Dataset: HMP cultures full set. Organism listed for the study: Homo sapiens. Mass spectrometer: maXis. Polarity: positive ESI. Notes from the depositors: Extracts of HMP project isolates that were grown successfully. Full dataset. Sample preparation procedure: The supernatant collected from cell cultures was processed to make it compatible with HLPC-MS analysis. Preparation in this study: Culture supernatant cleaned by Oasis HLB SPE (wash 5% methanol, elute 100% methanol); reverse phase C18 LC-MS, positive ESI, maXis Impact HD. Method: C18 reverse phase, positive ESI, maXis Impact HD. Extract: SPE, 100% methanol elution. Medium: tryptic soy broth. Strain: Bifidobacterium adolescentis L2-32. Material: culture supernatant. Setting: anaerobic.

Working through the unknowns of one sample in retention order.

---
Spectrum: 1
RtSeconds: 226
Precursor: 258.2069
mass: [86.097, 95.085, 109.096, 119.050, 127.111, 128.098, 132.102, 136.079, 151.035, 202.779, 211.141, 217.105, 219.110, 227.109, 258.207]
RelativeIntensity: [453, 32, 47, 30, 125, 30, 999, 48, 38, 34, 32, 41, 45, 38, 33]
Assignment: Ion C14H28NO3+, likely [M+H]+ of C14H27NO3; structure open. Likely class: Carboxylic acids and derivatives. This scan alone may not settle the call.
Chance of each structure for C14H27NO3 [M+H]+: Leu-C8:0, CCCCCCCC(=O)NC(CC(C)C)C(=O)O 0.32; 3-methyl-2-(octanoylamino)pentanoic acid, CCCCCCCC(=O)NC(C(=O)O)C(C)CC (in silico) 0.06; 3,3-dimethyl-2-(octanoylamino)butanoic acid, CCCCCCCC(=O)NC(C(=O)O)C(C)(C)C 0.04; none of these 0.58

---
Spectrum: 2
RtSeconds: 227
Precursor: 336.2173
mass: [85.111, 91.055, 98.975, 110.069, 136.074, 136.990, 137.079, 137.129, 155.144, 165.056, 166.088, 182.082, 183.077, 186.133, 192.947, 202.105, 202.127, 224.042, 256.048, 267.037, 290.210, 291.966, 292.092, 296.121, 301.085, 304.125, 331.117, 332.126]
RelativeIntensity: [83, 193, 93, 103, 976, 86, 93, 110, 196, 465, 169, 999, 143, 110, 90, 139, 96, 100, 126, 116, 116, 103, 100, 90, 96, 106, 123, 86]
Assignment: Losses from the precursor: CH2O2 to 290.210. Assigned ions: 182.082 C9H12NO3+, 165.056 C9H9O3+. Likely C10:0 N-Acyl Tyrosine, CCCCCCCCCC(=O)NC(Cc1ccc(O)cc1)C(=O)O or a close isomer (C19H29NO4, [M+H]+). Likely class: Carboxylic acids and derivatives.
Chance of each structure for C19H29NO4 [M+H]+: C10:0 N-Acyl Tyrosine, CCCCCCCCCC(=O)NC(Cc1ccc(O)cc1)C(=O)O 0.41; none of these 0.59

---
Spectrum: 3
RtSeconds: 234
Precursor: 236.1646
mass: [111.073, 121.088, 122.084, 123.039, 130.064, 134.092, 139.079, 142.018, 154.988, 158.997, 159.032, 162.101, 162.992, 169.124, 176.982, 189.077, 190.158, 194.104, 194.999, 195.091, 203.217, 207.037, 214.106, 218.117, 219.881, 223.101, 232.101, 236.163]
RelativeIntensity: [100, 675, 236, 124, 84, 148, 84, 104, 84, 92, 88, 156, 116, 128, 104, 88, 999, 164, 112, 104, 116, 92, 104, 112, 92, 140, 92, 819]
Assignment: Losses from the precursor: CH2O2 to 190.158. Ion C14H22NO2+, likely [M+H]+ of C14H21NO2; structure open.

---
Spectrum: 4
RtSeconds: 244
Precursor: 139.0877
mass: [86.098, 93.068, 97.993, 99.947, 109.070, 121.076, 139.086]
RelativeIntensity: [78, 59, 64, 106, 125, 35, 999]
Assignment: Best ion formula, uncertain: C7H11N2O+. This scan alone may not settle the call.

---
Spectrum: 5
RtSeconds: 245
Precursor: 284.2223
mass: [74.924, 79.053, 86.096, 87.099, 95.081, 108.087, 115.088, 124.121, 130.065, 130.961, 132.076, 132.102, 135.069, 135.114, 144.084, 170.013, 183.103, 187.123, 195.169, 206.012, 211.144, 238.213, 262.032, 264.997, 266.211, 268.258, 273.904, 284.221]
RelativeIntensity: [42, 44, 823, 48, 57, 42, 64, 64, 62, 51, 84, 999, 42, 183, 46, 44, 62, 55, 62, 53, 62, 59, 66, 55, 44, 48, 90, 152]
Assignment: Ion C16H30NO3+, likely [M+H]+ of C16H29NO3; structure open. Likely class: Carboxylic acids and derivatives. This scan alone may not settle the call.

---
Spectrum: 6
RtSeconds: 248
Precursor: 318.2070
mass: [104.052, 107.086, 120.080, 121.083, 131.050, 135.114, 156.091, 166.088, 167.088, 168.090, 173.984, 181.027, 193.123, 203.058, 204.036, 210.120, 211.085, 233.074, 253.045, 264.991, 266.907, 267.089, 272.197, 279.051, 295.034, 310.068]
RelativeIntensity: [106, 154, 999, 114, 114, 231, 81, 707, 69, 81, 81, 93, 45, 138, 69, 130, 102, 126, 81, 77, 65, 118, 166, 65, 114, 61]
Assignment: Main product ions: 193.123 C12H17O2+, 131.050 C9H7O+, 120.080 C8H10N+, 107.086 C8H11+. Ion formula C19H28NO3+; adduct and structure open. Some main peaks are unassigned, so the spectrum may be mixed.

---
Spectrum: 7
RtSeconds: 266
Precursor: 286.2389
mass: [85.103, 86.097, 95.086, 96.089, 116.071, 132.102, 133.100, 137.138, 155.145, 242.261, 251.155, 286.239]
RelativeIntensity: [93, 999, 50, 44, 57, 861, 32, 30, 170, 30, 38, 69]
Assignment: Fragment formulas: 132.102 C6H14NO2+, 86.097 C5H12N+. [M+H]+ of C16H31NO3; a weak lead is 2-(decanoylamino)hexanoic acid, CCCCCCCCCC(=O)NC(CCCC)C(=O)O or something close to it.
Chance of each structure for C16H31NO3 [M+H]+: Leu-C10:0, CCCCCCCCCC(=O)NC(CC(C)C)C(=O)O 0.30; 2-(decanoylamino)hexanoic acid, CCCCCCCCCC(=O)NC(CCCC)C(=O)O 0.04; 2-(decanoylamino)-3-methylpentanoic acid, CCCCCCCCCC(=O)NC(C(=O)O)C(C)CC (in silico) 0.03; none of these 0.63

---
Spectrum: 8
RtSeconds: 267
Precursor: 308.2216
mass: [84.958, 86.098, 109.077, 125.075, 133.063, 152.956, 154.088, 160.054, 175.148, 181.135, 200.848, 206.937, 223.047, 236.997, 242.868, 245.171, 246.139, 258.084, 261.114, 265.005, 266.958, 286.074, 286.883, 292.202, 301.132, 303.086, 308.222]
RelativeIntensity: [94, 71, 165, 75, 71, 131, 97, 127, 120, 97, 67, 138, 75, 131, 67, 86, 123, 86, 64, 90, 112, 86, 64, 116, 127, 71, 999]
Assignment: Best ion formula, uncertain: C18H30NO3+. This scan alone may not settle the call.

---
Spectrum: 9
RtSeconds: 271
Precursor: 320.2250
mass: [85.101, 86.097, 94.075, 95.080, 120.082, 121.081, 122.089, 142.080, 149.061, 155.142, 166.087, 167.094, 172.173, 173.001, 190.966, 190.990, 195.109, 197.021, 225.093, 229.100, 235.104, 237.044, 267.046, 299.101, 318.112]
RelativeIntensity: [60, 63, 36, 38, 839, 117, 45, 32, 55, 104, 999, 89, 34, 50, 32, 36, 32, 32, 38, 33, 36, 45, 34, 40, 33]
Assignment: Main product ions: 166.087 C9H12NO2+, 155.142 C10H19O+, 149.061 C9H9O2+, 120.082 C8H10N+, 86.097 C5H12N+, 85.101 C6H13+. [M+H]+ of C19H29NO3, probably Phe-C10:0, CCCCCCCCCC(=O)NC(Cc1ccccc1)C(=O)O.
Chance of each structure for C19H29NO3 [M+H]+: Phe-C10:0, CCCCCCCCCC(=O)NC(Cc1ccccc1)C(=O)O 0.72; none of these 0.28

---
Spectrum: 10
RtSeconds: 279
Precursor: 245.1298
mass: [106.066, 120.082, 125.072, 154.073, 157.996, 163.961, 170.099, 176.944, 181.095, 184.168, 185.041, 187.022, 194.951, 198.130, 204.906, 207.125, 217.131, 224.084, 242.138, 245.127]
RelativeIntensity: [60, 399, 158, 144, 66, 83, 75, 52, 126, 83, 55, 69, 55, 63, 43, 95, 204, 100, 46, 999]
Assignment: Ion formula C14H17N2O2+; adduct and structure open. This scan alone may not settle the call.

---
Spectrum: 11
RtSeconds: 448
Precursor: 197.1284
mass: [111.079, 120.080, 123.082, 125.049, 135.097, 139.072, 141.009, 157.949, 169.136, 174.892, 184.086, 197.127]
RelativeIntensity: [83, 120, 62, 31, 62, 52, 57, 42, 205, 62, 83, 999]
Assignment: Fragment formulas: 120.080 C8H10N+, 111.079 C7H11O+. Best ion formula, uncertain: C10H17N2O2+.

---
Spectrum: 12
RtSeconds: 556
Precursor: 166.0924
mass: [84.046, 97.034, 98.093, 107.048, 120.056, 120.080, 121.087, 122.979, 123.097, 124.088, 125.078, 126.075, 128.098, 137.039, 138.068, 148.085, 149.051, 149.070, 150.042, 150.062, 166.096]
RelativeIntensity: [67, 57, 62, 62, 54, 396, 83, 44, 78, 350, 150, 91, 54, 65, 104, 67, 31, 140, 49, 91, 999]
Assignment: Unknown.

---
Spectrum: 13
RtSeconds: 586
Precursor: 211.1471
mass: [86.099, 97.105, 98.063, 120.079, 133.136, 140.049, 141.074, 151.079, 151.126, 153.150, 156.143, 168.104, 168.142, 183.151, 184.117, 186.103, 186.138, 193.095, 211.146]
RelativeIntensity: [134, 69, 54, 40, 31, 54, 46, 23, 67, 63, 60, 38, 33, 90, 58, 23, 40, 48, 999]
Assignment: Losses from the precursor: CO to 183.151, HNCO to 168.142, C2H4O2 to 151.126.

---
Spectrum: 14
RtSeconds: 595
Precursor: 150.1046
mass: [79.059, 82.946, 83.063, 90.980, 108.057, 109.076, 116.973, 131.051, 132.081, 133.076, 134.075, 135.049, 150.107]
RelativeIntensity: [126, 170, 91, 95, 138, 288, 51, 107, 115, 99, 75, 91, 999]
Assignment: Losses from the precursor: C3H6 to 108.057. Fragments with one fitting formula: 109.076 C6H9N2+.

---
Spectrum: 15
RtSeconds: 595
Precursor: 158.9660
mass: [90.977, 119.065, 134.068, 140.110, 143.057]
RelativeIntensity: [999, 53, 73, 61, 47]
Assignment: Reads as inorganic or metal-containing ion. This scan alone may not settle the call.

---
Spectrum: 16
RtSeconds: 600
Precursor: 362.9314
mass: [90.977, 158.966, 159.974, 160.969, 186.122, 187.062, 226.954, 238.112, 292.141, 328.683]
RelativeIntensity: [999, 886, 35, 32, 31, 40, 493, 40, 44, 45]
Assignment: Reads as salt cluster ion (C2H9O10SNa6+).

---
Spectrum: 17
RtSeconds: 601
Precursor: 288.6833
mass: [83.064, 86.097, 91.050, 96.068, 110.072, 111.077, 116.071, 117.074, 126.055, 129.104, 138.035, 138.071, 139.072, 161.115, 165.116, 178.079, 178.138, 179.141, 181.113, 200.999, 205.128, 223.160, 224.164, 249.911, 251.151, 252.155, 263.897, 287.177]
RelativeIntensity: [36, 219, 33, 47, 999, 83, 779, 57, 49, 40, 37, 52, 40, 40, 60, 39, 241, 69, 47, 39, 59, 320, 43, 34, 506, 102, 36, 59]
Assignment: Fragments with one fitting formula: 86.097 C5H12N+.
